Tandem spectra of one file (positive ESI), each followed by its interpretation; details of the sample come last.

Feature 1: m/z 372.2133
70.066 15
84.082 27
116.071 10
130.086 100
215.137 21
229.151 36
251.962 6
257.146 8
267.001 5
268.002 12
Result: Low-mass fragments fit 116.071 C5H10NO2+, 84.082 C5H10N+. No formula scored well. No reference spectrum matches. RT = 196 s

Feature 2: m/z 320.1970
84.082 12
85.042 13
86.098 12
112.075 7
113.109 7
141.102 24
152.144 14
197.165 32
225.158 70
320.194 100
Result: Low-mass fragments fit 152.144 C10H18N+. No formula scored well. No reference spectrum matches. RT = 205 s

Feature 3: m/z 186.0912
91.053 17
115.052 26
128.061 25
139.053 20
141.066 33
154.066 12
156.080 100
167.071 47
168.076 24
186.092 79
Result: Tentative composition C12H12NO+. This spectrum alone may not be enough to confirm it. RT = 201 s

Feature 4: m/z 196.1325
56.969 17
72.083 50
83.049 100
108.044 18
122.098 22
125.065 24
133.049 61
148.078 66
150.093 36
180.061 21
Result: Tentative composition C11H18NO2+. Much of the strong signal is not assigned to this ion. RT = 189 s

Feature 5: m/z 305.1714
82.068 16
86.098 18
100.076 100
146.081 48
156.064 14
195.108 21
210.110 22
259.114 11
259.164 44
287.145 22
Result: Likely formula C13H24N2O6 ([M+H]+, ion C13H25N2O6+). A better scan would help confirm this. RT = 204 s.
Assigned peaks: 100.076 C5H10NO+; 146.081 C6H12NO3+; 259.164 C12H23N2O4+

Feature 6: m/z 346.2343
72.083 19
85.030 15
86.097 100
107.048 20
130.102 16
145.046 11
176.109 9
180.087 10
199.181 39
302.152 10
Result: Likely formula C16H31N3O5 ([M+H]+, ion C16H32N3O5+). A better scan would help confirm this. RT = 193 s.
Assigned peaks: 86.097 C5H12N+; 107.048 C5H5N3+•; 180.087 C6H14NO5+; 199.181 C11H23N2O+

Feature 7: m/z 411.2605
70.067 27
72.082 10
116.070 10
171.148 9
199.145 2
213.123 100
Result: [M+H]+ of C20H34N4O5; probably CC(C)C(N)C(=O)NC(C(=O)N1CCCC1C(=O)N1CCCC1C(=O)O)C(C)C or a near isomer. RT = 187 s.
Assigned peaks: 72.082 C4H10N+; 116.070 C5H10NO2+; 171.148 C9H19N2O+; 213.123 C10H17N2O3+
Structure candidates for C20H34N4O5 [M+H]+, most likely first: CC(C)C(N)C(=O)NC(C(=O)N1CCCC1C(=O)N1CCCC1C(=O)O)C(C)C: 0.76; something else: 0.24

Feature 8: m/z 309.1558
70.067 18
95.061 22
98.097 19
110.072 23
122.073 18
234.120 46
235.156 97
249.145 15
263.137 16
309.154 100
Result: Mass differences fit C2H2O3 to 235.156. Low-mass fragments fit 98.097 C6H12N+, 95.061 C5H7N2+. No formula scored well. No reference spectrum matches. RT = 196 s

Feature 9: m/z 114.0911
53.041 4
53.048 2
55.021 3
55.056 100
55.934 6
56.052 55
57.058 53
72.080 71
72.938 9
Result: Ion formula C6H12NO+; adduct and structure open. Much of the strong signal is not assigned to this ion. RT = 198 s

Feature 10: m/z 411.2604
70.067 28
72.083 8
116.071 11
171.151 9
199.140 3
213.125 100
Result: Tentative composition C20H35N4O5+. This spectrum alone may not be enough to confirm it. RT = 191 s.
Assigned peaks: 116.071 C5H10NO2+; 213.125 C10H17N2O3+
Structure candidates for C20H34N4O5 [M+H]+, most likely first: CC(C)C(N)C(=O)NC(C(=O)N1CCCC1C(=O)N1CCCC1C(=O)O)C(C)C: 0.39; something else: 0.61

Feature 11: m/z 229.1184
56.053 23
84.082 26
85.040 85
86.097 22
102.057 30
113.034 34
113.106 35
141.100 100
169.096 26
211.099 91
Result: Ion formula C10H17N2O4+; adduct and structure open. A better scan would help confirm this. RT = 201 s

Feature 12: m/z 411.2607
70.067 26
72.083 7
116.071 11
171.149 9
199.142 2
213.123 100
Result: [M+H]+ of C20H34N4O5; probably CC(C)C(N)C(=O)NC(C(=O)N1CCCC1C(=O)N1CCCC1C(=O)O)C(C)C or a near isomer. RT = 189 s.
Assigned peaks: 116.071 C5H10NO2+; 171.149 C9H19N2O+; 213.123 C10H17N2O3+
Structure candidates for C20H34N4O5 [M+H]+, most likely first: CC(C)C(N)C(=O)NC(C(=O)N1CCCC1C(=O)N1CCCC1C(=O)O)C(C)C: 0.76; something else: 0.24

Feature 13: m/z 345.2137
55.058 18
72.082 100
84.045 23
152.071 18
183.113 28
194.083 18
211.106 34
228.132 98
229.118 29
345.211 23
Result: Low-mass fragments fit 84.045 C4H6NO+. No formula scored well. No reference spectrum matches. RT = 182 s

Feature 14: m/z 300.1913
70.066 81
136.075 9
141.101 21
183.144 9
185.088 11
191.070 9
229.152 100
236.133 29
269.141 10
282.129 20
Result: Likely formula C14H25N3O4 ([M+H]+, ion C14H26N3O4+). Much of the strong signal is not assigned to this ion. RT = 189 s

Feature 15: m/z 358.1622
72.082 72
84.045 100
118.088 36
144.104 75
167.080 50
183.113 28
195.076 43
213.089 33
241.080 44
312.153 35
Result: Low-mass fragments fit 84.045 C4H6NO+. No formula scored well. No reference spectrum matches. RT = 193 s

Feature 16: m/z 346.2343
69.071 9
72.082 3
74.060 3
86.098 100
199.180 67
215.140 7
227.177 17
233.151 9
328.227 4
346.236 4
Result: Ion formula C16H32N3O5+; adduct and structure open. Much of the strong signal is not assigned to this ion. RT = 191 s

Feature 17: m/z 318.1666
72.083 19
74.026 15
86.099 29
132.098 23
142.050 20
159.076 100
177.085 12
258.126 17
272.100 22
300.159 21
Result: Tentative composition C13H24N3O6+. A better scan would help confirm this. RT = 187 s

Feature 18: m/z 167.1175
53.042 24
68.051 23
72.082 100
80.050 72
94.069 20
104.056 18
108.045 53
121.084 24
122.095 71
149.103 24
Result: Mass differences fit C3H9N to 108.045. Low-mass fragments fit 108.045 C6H6NO+, 80.050 C5H6N+, 72.082 C4H10N+. No formula scored well. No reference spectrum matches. RT = 181 s

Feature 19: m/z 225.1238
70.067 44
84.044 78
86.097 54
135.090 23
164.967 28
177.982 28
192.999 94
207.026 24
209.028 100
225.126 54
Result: Low-mass fragments fit 86.097 C5H12N+, 84.044 C4H6NO+. No formula scored well. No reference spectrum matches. RT = 186 s

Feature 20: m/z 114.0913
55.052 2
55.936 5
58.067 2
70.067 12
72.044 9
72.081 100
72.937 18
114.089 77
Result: Mass differences fit C2H2O to 72.081. Low-mass fragments fit 72.081 C4H10N+, 72.044 C3H6NO+. Candidate ion formulas, none certain: C6H12NO+ 0.43. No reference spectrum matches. RT = 187 s

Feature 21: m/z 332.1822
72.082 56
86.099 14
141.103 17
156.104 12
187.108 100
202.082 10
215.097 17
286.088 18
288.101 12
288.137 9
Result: Tentative composition C14H26N3O6+. This spectrum alone may not be enough to confirm it. RT = 194 s.
Assigned peaks: 72.082 C4H10N+; 141.103 C7H13N2O+; 187.108 C8H15N2O3+; 202.082 C7H12N3O4+

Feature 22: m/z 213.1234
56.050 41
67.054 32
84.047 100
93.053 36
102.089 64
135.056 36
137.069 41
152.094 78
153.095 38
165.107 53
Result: Tentative composition C10H17N2O3+. This spectrum alone may not be enough to confirm it. Much of the strong signal is not assigned to this ion. RT = 189 s

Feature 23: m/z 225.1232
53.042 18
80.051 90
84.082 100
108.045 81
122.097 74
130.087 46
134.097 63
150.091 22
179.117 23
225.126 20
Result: Likely formula C11H16N2O3 ([M+H]+, ion C11H17N2O3+). RT = 200 s.
Assigned peaks: 108.045 C6H6NO+; 122.097 C8H12N+; 130.087 C6H12NO2+; 134.097 C9H12N+; 150.091 C9H12NO+; 179.117 C10H15N2O+; 225.126 precursor

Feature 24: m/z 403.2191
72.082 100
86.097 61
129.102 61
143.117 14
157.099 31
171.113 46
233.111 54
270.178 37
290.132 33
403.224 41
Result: Low-mass fragments fit 86.097 C5H12N+. No formula scored well. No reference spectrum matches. RT = 190 s

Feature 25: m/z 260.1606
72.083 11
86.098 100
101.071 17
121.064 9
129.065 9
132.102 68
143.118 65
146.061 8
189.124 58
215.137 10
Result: Likely formula C11H21N3O4 ([M+H]+, ion C11H22N3O4+). RT = 185 s.
Assigned peaks: 101.071 C4H9N2O+; 129.065 C5H9N2O2+; 132.102 C6H14NO2+; 143.118 C7H15N2O+; 146.061 C9H8NO+; 189.124 C8H17N2O3+
Structure candidates for C11H21N3O4 [M+H]+, most likely first: Ala-Gly-Leu, CC(C)CC(NC(=O)CNC(=O)C(C)N)C(=O)O: 0.45; Ala-Gly-Ile, CCC(C)C(NC(=O)CNC(=O)C(C)N)C(=O)O: 0.07; something else: 0.48

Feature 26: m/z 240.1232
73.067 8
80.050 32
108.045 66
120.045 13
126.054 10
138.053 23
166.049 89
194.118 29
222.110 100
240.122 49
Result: Likely formula C12H17NO4 ([M+H]+, ion C12H18NO4+). RT = 196 s

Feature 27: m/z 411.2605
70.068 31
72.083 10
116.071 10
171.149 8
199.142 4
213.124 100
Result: [M+H]+ of C20H34N4O5; probably CC(C)C(N)C(=O)NC(C(=O)N1CCCC1C(=O)N1CCCC1C(=O)O)C(C)C or a near isomer. Likely class: Polypeptides. RT = 194 s.
Assigned peaks: 116.071 C5H10NO2+; 171.149 C9H19N2O+; 213.124 C10H17N2O3+
Structure candidates for C20H34N4O5 [M+H]+, most likely first: CC(C)C(N)C(=O)NC(C(=O)N1CCCC1C(=O)N1CCCC1C(=O)O)C(C)C: 0.76; something else: 0.24

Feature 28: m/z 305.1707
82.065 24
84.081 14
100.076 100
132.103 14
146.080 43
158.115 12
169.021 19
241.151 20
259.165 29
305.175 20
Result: Likely formula C13H24N2O6 ([M+H]+, ion C13H25N2O6+). RT = 201 s.
Assigned peaks: 82.065 C5H8N+; 84.081 C5H10N+; 100.076 C5H10NO+; 132.103 C6H14NO2+; 146.080 C6H12NO3+; 259.165 C12H23N2O4+

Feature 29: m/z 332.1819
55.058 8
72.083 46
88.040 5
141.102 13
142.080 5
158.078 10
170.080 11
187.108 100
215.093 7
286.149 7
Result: Tentative composition C14H26N3O6+. RT = 192 s.
Assigned peaks: 88.040 C3H6NO2+; 141.102 C7H13N2O+; 187.108 C8H15N2O3+; 215.093 C10H15O5+
Structure candidates for C14H25N3O6 [M+H]+, most likely first: Asp-Val-Val, CC(C)C(NC(=O)C(NC(=O)C(N)CC(=O)O)C(C)C)C(=O)O: 0.20; Val-Asp-Val, CC(C)C(N)C(=O)NC(CC(=O)O)C(=O)NC(C(=O)O)C(C)C: 0.09; Val-Val-Asp, CC(C)C(N)C(=O)NC(C(=O)NC(CC(=O)O)C(=O)O)C(C)C: 0.04; something else: 0.67

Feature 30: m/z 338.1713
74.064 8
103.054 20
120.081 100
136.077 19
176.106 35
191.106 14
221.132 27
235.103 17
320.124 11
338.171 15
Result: Tentative composition C16H24N3O5+. Another ion of the same compound would help confirm this. RT = 185 s.
Assigned peaks: 103.054 C8H7+; 120.081 C8H10N+; 136.077 C8H10NO+; 338.171 precursor

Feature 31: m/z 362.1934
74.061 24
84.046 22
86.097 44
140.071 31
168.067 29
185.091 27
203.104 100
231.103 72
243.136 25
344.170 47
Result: [M+H]+ of C15H27N3O7; a weak lead is Thr-Glu-Ile, CCC(C)C(NC(=O)C(CCC(=O)O)NC(=O)C(N)C(C)O)C(=O)O or something close to it. RT = 203 s.
Assigned peaks: 74.061 C3H8NO+; 86.097 C5H12N+; 140.071 C7H10NO2+; 168.067 C8H10NO3+; 203.104 C8H15N2O4+; 231.103 C14H15O3+; 243.136 C14H17N3O+•
Structure candidates for C15H27N3O7 [M+H]+, most likely first: Thr-Glu-Leu, CC(C)CC(NC(=O)C(CCC(=O)O)NC(=O)C(N)C(C)O)C(=O)O: 0.25; Thr-Glu-Ile, CCC(C)C(NC(=O)C(CCC(=O)O)NC(=O)C(N)C(C)O)C(=O)O: 0.09; something else: 0.66

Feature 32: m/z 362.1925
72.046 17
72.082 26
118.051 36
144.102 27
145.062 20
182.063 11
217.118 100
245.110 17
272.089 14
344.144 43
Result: No formula scored well. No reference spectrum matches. RT = 188 s

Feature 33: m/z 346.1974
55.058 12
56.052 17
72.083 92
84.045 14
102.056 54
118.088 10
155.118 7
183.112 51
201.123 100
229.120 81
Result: Likely formula C15H27N3O6 ([M+H]+, ion C15H28N3O6+). RT = 203 s.
Assigned peaks: 84.045 C4H6NO+; 102.056 C4H8NO2+; 155.118 C8H15N2O+; 183.112 C9H15N2O2+; 201.123 C9H17N2O3+; 229.120 C10H17N2O4+
Structure candidates for C15H27N3O6 [M+H]+, most likely first: Val-Glu-Val, CC(C)C(N)C(=O)NC(CCC(=O)O)C(=O)NC(C(=O)O)C(C)C: 0.28; Glu-Val-Val, CC(C)C(NC(=O)C(NC(=O)C(N)CCC(=O)O)C(C)C)C(=O)O: 0.10; something else: 0.62

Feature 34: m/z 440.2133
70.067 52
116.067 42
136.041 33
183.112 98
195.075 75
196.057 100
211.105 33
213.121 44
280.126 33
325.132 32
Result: Likely formula C19H29N5O7 ([M+H]+, ion C19H30N5O7+). A better scan would help confirm this. RT = 204 s.
Assigned peaks: 196.057 C4H10N3O6+; 211.105 C5H15N4O5+; 213.121 C8H15N5O2+•; 280.126 C8H18N5O6+

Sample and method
Source given for the study: vinegar
Mass spectrometer: Agilent 5977B,  TripleTOF5600
Sample: material: commercial vinegar
Study: Comprehensive Metabolomic Comparison of Five Cereal Vinegars Using Non-Targeted and Chemical Isotope Labeling LC-MS Analysis
Keywords: GC-MS, LC-MS
Accession: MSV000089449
